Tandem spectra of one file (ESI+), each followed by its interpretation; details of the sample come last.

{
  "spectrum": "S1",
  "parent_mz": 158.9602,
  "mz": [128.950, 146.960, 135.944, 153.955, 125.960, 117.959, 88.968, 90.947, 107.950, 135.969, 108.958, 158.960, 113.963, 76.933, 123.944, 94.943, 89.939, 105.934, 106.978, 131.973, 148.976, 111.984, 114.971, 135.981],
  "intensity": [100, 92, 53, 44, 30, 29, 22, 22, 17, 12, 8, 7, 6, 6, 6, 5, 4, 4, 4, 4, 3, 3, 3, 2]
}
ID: Likely inorganic or metal-containing ion. Retention time: 445 s.

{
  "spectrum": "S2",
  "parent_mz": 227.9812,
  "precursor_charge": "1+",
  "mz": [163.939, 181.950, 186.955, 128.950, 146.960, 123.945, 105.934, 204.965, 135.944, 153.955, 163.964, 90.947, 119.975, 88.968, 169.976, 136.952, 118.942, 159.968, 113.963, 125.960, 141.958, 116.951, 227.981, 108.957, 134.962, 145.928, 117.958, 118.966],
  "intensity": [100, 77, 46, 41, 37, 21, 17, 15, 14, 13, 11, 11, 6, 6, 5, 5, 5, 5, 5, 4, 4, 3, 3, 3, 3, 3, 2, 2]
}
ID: Likely inorganic or metal-containing ion. Retention time: 323 s.

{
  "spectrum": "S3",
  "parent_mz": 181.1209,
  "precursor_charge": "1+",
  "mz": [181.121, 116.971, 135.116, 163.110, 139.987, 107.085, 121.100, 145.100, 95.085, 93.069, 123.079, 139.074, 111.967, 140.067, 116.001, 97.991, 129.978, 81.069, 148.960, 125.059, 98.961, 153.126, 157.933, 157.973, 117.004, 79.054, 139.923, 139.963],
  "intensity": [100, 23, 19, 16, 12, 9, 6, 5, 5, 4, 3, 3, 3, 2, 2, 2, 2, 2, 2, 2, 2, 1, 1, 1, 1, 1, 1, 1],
  "label": ["C11H17O2+ (precursor)", "", "C10H15+ (CH2O2 lost)", "C11H15O+ (H2O lost)", "", "C8H11+ (C3H6O2 lost)", "C9H13+ (C2H4O2 lost)", "C11H13+ (2 H2O lost)", "C7H11+ (C4H6O2 lost)", "C7H9+ (C4H8O2 lost)", "C8H11O+ (C3H6O lost)", "C8H11O2+ (C3H6 lost)", "", "", "", "", "", "C6H9+", "", "C7H9O2+ (C4H8 lost)", "", "C10H17O+ (CO lost)", "", "", "", "C6H7+", "", ""]
}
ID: Likely Dihydroactinidiolide, CC1(C)CCCC2(C)OC(=O)C=C12 (C11H16O2, [M+H]+). Retention time: 453 s.
Candidates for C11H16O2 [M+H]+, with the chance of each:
Dihydroactinidiolide, CC1(C)CCCC2(C)OC(=O)C=C12, p=87%
something else, p=13%

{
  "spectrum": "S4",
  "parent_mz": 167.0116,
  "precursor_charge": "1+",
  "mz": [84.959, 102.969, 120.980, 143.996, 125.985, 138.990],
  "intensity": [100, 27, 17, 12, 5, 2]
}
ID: Likely inorganic or metal-containing ion. Retention time: 338 s.

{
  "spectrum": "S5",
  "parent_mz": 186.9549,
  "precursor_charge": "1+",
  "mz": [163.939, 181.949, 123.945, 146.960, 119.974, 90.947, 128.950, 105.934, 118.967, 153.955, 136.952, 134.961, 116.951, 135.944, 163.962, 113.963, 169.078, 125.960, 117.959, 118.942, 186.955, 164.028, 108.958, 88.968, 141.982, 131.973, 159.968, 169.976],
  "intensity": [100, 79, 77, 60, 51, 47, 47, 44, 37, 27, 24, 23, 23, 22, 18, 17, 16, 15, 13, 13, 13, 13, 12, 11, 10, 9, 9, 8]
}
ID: Likely inorganic or metal-containing ion. Retention time: 401 s.

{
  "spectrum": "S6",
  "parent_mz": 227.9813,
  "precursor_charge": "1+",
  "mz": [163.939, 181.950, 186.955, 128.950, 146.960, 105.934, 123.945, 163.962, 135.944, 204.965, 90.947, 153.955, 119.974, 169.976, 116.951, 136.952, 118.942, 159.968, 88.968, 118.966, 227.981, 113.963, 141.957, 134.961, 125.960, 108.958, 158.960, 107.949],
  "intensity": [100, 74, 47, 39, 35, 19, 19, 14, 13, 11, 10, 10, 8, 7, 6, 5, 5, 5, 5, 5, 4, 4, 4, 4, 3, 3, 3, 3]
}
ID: Likely inorganic or metal-containing ion. Retention time: 462 s.

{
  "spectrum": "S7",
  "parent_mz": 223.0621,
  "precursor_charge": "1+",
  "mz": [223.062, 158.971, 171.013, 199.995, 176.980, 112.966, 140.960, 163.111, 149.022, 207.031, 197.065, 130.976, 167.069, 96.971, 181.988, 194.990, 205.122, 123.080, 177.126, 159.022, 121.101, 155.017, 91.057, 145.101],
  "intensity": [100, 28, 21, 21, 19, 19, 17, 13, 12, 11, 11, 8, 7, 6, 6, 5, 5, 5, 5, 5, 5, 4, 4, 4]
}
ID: No formula scored well. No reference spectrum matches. Retention time: 472 s.

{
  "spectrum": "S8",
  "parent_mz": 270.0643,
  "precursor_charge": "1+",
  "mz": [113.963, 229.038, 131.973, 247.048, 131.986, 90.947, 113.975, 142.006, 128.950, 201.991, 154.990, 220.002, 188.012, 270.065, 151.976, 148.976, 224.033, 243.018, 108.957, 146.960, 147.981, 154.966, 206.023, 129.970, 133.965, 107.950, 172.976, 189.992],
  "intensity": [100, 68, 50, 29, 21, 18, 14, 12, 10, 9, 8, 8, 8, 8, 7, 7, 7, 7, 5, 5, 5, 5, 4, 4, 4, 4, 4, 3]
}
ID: Reads as iron adduct ion (FeC10H18N2O3+). Retention time: 353 s.

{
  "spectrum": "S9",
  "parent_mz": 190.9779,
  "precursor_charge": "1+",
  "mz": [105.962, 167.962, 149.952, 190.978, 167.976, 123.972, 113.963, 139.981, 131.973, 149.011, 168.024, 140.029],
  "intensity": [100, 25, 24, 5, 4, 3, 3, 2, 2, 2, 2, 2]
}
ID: Likely inorganic or metal-containing ion. Retention time: 445 s.

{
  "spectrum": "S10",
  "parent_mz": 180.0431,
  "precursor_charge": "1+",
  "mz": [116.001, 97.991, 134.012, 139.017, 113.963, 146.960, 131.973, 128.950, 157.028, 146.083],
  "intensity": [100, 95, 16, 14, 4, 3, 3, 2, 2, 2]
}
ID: Reads as calcium adduct ion (CaC6H10N3O+). Retention time: 464 s.

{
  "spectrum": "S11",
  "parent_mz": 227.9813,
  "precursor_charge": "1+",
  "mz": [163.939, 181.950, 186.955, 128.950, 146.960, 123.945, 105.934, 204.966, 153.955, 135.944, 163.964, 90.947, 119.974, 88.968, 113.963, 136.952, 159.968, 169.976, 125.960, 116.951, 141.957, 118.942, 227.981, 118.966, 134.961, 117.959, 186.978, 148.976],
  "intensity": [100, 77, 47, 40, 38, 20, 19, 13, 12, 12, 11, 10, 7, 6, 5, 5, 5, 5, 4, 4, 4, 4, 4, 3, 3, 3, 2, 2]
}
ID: Likely inorganic or metal-containing ion. Retention time: 387 s.

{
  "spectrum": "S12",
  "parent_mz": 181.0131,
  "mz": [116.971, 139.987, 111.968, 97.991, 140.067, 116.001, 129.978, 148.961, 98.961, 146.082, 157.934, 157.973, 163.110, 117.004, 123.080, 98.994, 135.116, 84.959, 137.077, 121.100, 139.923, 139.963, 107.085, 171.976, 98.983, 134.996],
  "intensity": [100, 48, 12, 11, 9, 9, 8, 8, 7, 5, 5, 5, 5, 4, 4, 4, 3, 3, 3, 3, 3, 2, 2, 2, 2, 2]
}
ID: Likely inorganic or metal-containing ion. Retention time: 465 s.

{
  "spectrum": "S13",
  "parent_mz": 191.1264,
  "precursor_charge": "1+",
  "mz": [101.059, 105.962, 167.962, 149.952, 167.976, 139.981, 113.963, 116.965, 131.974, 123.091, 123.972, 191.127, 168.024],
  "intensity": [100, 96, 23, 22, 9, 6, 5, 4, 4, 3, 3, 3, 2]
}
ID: Best ion formula, uncertain: C9H19O4+. Some main peaks are unassigned, so the spectrum may be mixed. Retention time: 309 s.

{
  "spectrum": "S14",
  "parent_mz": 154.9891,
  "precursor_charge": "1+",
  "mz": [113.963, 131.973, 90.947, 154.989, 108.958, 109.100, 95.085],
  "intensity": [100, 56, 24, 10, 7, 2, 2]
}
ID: Reads as iron adduct ion (FeC4H7N2O+). Retention time: 373 s.

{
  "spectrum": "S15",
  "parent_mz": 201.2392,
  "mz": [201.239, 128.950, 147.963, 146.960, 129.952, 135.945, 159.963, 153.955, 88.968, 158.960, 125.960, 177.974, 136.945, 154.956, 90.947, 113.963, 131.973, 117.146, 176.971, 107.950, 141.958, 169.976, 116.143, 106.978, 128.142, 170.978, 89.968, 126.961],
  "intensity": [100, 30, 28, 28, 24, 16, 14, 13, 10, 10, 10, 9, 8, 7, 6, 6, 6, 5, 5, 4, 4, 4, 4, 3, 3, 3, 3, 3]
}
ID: No formula scored well. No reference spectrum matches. Retention time: 374 s.

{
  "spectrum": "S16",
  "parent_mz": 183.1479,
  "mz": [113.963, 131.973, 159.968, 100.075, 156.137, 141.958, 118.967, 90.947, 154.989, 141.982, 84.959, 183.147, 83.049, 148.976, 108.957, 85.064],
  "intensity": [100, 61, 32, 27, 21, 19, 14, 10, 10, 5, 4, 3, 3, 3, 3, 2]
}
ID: Best ion formula, uncertain: C10H19N2O+. The call may need more than this one scan. Some main peaks are unassigned, so the spectrum may be mixed. Retention time: 334 s.

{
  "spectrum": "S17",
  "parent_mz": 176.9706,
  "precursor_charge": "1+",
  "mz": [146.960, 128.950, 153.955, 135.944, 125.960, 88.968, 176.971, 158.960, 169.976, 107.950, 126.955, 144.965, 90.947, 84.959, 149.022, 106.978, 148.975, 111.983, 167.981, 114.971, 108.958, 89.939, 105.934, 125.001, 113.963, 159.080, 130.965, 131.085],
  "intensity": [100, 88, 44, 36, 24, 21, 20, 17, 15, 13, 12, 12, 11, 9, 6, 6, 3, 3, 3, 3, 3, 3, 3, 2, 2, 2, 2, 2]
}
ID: Likely inorganic or metal-containing ion. Retention time: 338 s.

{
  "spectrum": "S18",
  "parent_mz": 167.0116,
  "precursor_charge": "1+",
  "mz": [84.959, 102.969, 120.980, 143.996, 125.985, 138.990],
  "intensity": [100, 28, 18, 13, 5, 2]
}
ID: Likely inorganic or metal-containing ion. Retention time: 439 s.

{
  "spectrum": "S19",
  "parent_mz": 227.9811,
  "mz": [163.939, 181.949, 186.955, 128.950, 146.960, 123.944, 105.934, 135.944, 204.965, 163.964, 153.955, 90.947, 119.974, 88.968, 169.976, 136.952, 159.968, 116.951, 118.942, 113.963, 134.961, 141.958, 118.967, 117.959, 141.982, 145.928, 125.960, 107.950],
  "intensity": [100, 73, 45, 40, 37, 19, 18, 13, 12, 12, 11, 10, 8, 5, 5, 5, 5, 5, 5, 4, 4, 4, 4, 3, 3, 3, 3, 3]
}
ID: Likely inorganic or metal-containing ion. Retention time: 441 s.

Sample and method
MS platform: Q Exactive
Run type: blank
Title: IIN - MART2018 Sea Spray Aerosol
Repository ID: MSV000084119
